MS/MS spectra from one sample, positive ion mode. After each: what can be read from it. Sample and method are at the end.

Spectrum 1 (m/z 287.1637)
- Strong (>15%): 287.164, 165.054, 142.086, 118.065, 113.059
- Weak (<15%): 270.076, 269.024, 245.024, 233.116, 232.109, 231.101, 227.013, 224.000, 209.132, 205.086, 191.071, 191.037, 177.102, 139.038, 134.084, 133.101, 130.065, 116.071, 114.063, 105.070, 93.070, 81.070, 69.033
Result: Composition C18H23O3+; not identified further. This scan alone may not settle the call. Elutes at 1.5 min.
Candidates, with the chance of each: COc1cc(C2C(C)C=CC3CC=CCC32)oc(=O)c1C as [M+H]+ (in silico), p=0.06 | prosolanapyrone II, CC=CC=CCCCCC=Cc1cc(OC)c(CO)c(=O)o1 as [M+H-H2O]+, p=0.04 | none of these, p=0.90

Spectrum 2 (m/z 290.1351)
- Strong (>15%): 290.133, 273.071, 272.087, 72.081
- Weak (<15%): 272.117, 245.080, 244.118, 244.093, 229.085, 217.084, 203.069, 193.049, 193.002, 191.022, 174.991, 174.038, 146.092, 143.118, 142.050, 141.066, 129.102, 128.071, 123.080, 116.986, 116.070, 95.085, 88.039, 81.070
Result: Neutral losses: C2H6O to 244.093. By mass alone: 143.118 C7H15N2O+, 142.050 C6H8NO3+, 129.102 C6H13N2O+, 128.071 C6H10NO2+, 72.081 C4H10N+. Elutes at 0.4 min.

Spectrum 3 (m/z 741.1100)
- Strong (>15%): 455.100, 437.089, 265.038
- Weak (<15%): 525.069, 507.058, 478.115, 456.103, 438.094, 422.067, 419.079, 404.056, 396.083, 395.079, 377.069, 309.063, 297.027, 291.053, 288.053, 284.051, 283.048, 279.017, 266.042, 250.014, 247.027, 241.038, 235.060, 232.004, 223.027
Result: Tentative formulas, best first: C34H29O17S+ (score 0.84, explains 97%). The first would be C34H28O17S as [M+H]+. Assuming C34H29O17S+: peaks explained: 437.089 C20H21O9S+, 265.038 C9H13O7S+. Elutes at 3.1 min.

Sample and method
Sample origin: Alternaria
MS platform: Q Exactive
Method: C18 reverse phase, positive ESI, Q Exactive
Extract: ethyl acetate
Time: 3 weeks
Material: fungal culture extract
Dataset: Chemical and Genetic Fungal Diversity
